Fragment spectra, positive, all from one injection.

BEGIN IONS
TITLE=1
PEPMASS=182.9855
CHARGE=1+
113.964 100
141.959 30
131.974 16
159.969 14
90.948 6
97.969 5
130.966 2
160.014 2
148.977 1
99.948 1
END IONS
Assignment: Reads as inorganic or metal-containing ion. Estimated probability 0.80. tR 0.5 min.

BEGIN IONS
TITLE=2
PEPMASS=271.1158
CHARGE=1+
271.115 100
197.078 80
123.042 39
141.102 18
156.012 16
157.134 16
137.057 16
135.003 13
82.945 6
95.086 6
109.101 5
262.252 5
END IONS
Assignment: Ion formula probably C11H20NaO6+. Estimated probability 0.52. tR 2.3 min.
Annotated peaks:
271.115 C11H20NaO6+ precursor
197.078 C8H14NaO4+ loss of C3H6O2
137.057 C6H10NaO2+ loss of C5H10O4
123.042 C5H8NaO2+ loss of C6H12O4
109.101 C8H13+ loss of C3H7NaO6
95.086 C7H11+ loss of C4H9NaO6

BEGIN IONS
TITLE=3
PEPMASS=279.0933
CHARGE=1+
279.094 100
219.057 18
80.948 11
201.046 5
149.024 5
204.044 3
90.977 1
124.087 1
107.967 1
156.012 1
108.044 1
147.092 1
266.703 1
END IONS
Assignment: Composition C18H16OP+; not identified further. tR 4.2 min.

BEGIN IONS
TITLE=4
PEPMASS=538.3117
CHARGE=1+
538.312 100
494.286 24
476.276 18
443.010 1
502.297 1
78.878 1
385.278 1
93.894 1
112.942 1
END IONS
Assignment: Tentative formulas, best first: C29H49NO4PS+ (score 0.85, explains 68%). If right, neutral C29H48NO4PS, [M+H]+. tR 4.5 min.

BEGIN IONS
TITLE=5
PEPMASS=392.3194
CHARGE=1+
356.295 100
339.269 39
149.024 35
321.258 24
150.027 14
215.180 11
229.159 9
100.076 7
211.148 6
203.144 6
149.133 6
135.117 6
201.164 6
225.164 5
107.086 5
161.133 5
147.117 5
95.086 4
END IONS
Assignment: Fragments with one fitting formula: 149.133 C11H17+, 135.117 C10H15+, 100.076 C5H10NO+. tR 4.8 min.

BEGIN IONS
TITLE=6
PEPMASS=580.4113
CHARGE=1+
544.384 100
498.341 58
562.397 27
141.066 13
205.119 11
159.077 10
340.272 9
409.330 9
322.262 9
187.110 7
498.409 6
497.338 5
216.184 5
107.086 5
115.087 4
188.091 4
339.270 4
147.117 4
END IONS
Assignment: Fragments with one fitting formula: 159.077 C6H11N2O3+, 141.066 C6H9N2O2+. tR 5.0 min.

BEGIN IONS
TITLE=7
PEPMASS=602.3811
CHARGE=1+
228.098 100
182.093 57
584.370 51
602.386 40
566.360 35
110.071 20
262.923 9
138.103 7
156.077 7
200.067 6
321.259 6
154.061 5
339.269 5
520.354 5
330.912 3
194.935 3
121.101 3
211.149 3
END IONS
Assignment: Ion formula probably C33H52N3O7+. Estimated probability 0.69. tR 5.0 min.
Annotated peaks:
602.386 C33H52N3O7+ precursor
584.370 C33H50N3O6+ loss of H2O
566.360 C33H48N3O5+ loss of 2 H2O
520.354 C32H46N3O3+ loss of CH6O4
339.269 C24H35O+
228.098 C9H14N3O4+
200.067 C7H10N3O4+
182.093 C8H12N3O2+
156.077 C6H10N3O2+
154.061 C6H8N3O2+
138.103 C7H12N3+
110.071 C5H8N3+

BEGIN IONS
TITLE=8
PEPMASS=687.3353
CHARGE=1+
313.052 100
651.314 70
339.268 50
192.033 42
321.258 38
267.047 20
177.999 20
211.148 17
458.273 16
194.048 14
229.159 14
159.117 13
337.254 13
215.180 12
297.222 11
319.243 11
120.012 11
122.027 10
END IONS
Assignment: Precursor loses 2 H2O to 651.314. Fragments with one fitting formula: 159.117 C12H15+. tR 5.0 min.

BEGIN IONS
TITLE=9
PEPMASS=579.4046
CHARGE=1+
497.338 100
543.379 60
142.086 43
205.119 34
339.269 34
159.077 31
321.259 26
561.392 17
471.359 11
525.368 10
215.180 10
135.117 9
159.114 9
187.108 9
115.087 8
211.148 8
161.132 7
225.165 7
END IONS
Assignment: Fragments with one fitting formula: 161.132 C12H17+, 159.077 C6H11N2O3+, 142.086 C7H12NO2+, 135.117 C10H15+, 115.087 C5H11N2O+. tR 5.0 min.

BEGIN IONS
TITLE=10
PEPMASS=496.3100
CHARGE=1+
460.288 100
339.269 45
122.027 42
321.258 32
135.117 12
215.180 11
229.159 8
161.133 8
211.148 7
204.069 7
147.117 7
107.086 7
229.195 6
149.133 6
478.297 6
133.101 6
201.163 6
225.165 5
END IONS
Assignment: [M+H]+ of C27H45NO5S; a weak lead is Cys-UDCA, CC(CCC(=O)NC(CS)C(=O)O)C1CCC2C3C(O)CC4CC(O)CCC4(C)C3CCC12C or something close to it. Class: Steroids and steroid derivatives. Estimated probability 0.57. tR 5.1 min.
Annotated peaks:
460.288 C27H42NO3S+ loss of 2 H2O
339.269 C24H35O+ loss of C3H11NO4S
321.258 C24H33+ loss of C3H13NO5S
229.195 C17H25+
229.159 C16H21O+
225.165 C17H21+
215.180 C16H23+
211.148 C16H19+
204.069 C8H14NO3S+
201.163 C15H21+
161.133 C12H17+
149.133 C11H17+
147.117 C11H15+
135.117 C10H15+
133.101 C10H13+
122.027 C3H8NO2S+
107.086 C8H11+

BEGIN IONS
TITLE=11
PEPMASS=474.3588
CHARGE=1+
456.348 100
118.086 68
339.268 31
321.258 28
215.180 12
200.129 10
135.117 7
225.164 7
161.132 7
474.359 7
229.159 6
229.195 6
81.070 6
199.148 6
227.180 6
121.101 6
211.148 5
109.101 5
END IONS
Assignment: Likely Val-UDCA, CC(C)C(NC(=O)CCC(C)C1CCC2C3C(O)CC4CC(O)CCC4(C)C3CCC12C)C(=O)O or a close isomer (C29H49NO5, [M+H-H2O]+). Class: Steroids and steroid derivatives. Estimated probability 0.80. tR 5.4 min.
Annotated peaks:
474.359 C29H48NO4+ precursor
456.348 C29H46NO3+ loss of H2O
339.268 C24H35O+ loss of C5H13NO3
229.195 C17H25+
229.159 C16H21O+
227.180 C17H23+
225.164 C17H21+
215.180 C16H23+
211.148 C16H19+
200.129 C10H18NO3+
199.148 C15H19+
161.132 C12H17+
135.117 C10H15+
121.101 C9H13+
118.086 C5H12NO2+
109.101 C8H13+
81.070 C6H9+

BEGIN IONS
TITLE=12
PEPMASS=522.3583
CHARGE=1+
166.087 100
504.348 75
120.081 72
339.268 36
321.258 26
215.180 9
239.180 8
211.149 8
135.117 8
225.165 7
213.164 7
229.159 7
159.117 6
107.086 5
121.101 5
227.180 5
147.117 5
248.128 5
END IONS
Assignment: Likely Phenylalanine conjugated chenodeoxycholic acid, CC(CCC(=O)NC(Cc1ccccc1)C(=O)O)C1CCC2C3C(O)CC4CC(O)CCC4(C)C3CCC12C or a close isomer (C33H49NO5, [M+H-H2O]+). Class: Steroids and steroid derivatives. Estimated probability 0.79. tR 5.8 min.
Annotated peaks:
504.348 C33H46NO3+ loss of H2O
339.268 C24H35O+ loss of C9H13NO3
321.258 C24H33+
248.128 C14H18NO3+
239.180 C18H23+
229.159 C16H21O+
227.180 C17H23+
225.165 C17H21+
215.180 C16H23+
213.164 C16H21+
211.149 C16H19+
166.087 C9H12NO2+
159.117 C12H15+
147.117 C11H15+
135.117 C10H15+
121.101 C9H13+
120.081 C8H10N+
107.086 C8H11+
Chance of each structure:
10% Phe-DCA, CC(CCC(=O)NC(Cc1ccccc1)C(=O)O)C1CCC2C3CCC4CC(O)CCC4(C)C3CC(O)C12C as [M+H-H2O]+
9% CC(CCC(=O)NC(Cc1ccccc1)C(=O)O)C1CCC2C3CC=C4CC(O)CCC4(C)C3CCC12C as [M+H]+
5% Phenylalanine conjugated chenodeoxycholic acid, CC(CCC(=O)NC(Cc1ccccc1)C(=O)O)C1CCC2C3C(O)CC4CC(O)CCC4(C)C3CCC12C as [M+H-H2O]+
76% none of these

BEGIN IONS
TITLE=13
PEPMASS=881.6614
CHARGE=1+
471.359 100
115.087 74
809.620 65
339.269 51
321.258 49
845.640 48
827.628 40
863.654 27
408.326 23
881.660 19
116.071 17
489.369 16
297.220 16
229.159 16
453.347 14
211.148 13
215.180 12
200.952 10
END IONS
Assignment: C53H89N2O8+; most likely C53H88N2O8 as [M+H]+. No structure assigned. Class: Steroids and steroid derivatives. Estimated probability 0.86. tR 7.0 min.
Annotated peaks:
881.660 C53H89N2O8+ precursor
863.654 C53H87N2O7+ loss of H2O
845.640 C53H85N2O6+ loss of 2 H2O
809.620 C53H81N2O4+ loss of H8O4
489.369 C29H49N2O4+
471.359 C29H47N2O3+
453.347 C29H45N2O2+
408.326 C28H42NO+
339.269 C24H35O+
321.258 C24H33+
229.159 C16H21O+
215.180 C16H23+
211.148 C16H19+
116.071 C5H10NO2+
115.087 C5H11N2O+
Chance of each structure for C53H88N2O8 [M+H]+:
14% CC(CCC(=O)NCCCC(NC(=O)CCC(C)C1CCC2C3CCC4CC(O)CCC4(C)C3CC(O)C12C)C(=O)O)C1CCC2C3CCC4CC(O)CCC4(C)C3CC(O)C12C (in silico)
8% CC(CCC(=O)NCCCC(NC(=O)CCC(C)C1CCC2C3C(O)CC4CC(O)CCC4(C)C3CCC12C)C(=O)O)C1CCC2C3C(O)CC4CC(O)CCC4(C)C3CCC12C (in silico)
78% none of these

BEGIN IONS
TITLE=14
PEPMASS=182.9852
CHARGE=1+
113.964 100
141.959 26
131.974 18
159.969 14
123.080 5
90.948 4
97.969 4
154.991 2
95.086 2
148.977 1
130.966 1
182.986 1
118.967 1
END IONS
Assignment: Reads as inorganic or metal-containing ion. Estimated probability 0.80. tR 7.0 min.

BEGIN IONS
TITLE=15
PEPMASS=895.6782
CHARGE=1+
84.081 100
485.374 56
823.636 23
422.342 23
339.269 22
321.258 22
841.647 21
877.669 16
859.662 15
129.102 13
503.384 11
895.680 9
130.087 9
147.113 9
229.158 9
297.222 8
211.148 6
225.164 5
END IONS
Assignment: C54H91N2O8+; most likely C54H90N2O8 as [M+H]+. No structure assigned. Class: Steroids and steroid derivatives. Estimated probability 0.81. tR 7.1 min.
Annotated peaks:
895.680 C54H91N2O8+ precursor
877.669 C54H89N2O7+ loss of H2O
841.647 C54H85N2O5+ loss of 3 H2O
823.636 C54H83N2O4+ loss of H8O4
503.384 C30H51N2O4+
485.374 C30H49N2O3+
422.342 C29H44NO+
339.269 C24H35O+
321.258 C24H33+
297.222 C21H29O+
229.158 C16H21O+
225.164 C17H21+
211.148 C16H19+
147.113 C6H15N2O2+
130.087 C6H12NO2+
129.102 C6H13N2O+
84.081 C5H10N+
Chance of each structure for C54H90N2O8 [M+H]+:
40% CC(CCC(=O)NCCCCC(NC(=O)CCC(C)C1CCC2C3CCC4CC(O)CCC4(C)C3CC(O)C12C)C(=O)O)C1CCC2C3CCC4CC(O)CCC4(C)C3CC(O)C12C
60% none of these

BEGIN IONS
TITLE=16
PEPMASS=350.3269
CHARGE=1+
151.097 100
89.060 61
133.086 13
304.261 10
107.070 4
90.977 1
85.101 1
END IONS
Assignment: [M+NH4]+ of C19H40O4; a weak lead is 2-[2-(2-tridecoxyethoxy)ethoxy]ethanol, CCCCCCCCCCCCCOCCOCCOCCO or something close to it. Class: Organooxygen compounds. Estimated probability 0.50. tR 7.2 min.
Annotated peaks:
151.097 C6H15O4+ loss of C13H29N
107.070 C4H11O3+
Chance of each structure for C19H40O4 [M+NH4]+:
50% 2-[2-(2-tridecoxyethoxy)ethoxy]ethanol, CCCCCCCCCCCCCOCCOCCOCCO
9% 2-[2-(2-tridecan-2-yloxyethoxy)ethoxy]ethanol, CCCCCCCCCCCC(C)OCCOCCOCCO
41% none of these

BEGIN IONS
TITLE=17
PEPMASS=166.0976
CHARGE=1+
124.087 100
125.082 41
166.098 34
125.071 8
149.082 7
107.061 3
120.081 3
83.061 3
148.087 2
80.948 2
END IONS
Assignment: C8H12N3O+; most likely C8H11N3O as [M+H]+. No structure assigned. Estimated probability 0.89. tR 7.5 min.
Annotated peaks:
166.098 C8H12N3O+ precursor
125.071 C6H9N2O+ loss of C2H3N
124.087 C6H10N3+ loss of C2H2O
Chance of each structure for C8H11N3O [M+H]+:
9% N-(2,5-dimethylpyrimidin-4-yl)acetamide, CC(=O)Nc1nc(C)ncc1C (in silico)
4% CC(=O)Nc1cnc(C)nc1C (in silico)
4% CC(=O)Nc1nc(C)cnc1C (in silico)
83% none of these

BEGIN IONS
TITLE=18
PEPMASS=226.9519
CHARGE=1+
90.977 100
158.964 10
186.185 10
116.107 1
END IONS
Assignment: Reads as inorganic or metal-containing ion. Estimated probability 0.65. tR 7.5 min.

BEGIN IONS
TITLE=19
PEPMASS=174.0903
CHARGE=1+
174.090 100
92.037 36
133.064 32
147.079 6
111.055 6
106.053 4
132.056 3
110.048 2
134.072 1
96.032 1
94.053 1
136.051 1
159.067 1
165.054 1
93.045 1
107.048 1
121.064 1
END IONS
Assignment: Precursor loses HCN to 147.079. Fragments with one fitting formula: 132.056 C7H6N3+. tR 8.1 min.

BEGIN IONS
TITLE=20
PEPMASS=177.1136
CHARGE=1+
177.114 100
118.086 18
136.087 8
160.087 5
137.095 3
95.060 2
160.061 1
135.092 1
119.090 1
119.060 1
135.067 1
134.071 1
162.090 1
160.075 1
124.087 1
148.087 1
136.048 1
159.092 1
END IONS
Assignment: Composition C9H13N4+; not identified further. tR 8.4 min.

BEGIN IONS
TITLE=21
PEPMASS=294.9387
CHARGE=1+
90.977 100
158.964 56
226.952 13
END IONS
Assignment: Reads as inorganic or metal-containing ion. Estimated probability 0.80. tR 8.4 min.

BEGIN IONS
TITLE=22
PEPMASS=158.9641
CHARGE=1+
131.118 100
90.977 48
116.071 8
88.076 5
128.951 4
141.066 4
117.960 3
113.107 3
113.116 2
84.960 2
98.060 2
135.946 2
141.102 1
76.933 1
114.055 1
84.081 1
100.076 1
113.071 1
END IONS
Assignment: Not annotated. tR 8.4 min.

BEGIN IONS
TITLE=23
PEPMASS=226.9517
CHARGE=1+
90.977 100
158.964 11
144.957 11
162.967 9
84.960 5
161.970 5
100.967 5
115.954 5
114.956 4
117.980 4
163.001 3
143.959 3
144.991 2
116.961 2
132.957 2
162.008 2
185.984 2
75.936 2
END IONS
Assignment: Reads as inorganic or metal-containing ion. Estimated probability 0.80. tR 8.4 min.

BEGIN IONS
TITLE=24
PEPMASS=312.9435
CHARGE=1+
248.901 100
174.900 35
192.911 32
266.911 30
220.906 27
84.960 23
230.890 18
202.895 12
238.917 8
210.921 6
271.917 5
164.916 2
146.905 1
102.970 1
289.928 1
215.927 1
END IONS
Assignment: Reads as inorganic or metal-containing ion. Estimated probability 0.80. tR 8.4 min.

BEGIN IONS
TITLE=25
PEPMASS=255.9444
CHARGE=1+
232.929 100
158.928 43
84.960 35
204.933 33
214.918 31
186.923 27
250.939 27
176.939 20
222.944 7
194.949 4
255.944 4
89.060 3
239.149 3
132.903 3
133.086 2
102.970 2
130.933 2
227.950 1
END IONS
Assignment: Reads as inorganic or metal-containing ion. Estimated probability 0.80. tR 8.4 min.

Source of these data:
MS platform: Q Exactive
Sample: run type: standard; material: synthetic conjugated bile acid mixture (bile acids CA, CDCA, DCA, HDCA, UDCA, aMCA, bMCA, gMCA with amino acids); method: Q Exactive, positive mode LC-MS/MS
Project: Synthetic Conjugated Bile Acid Mixtures qexactive
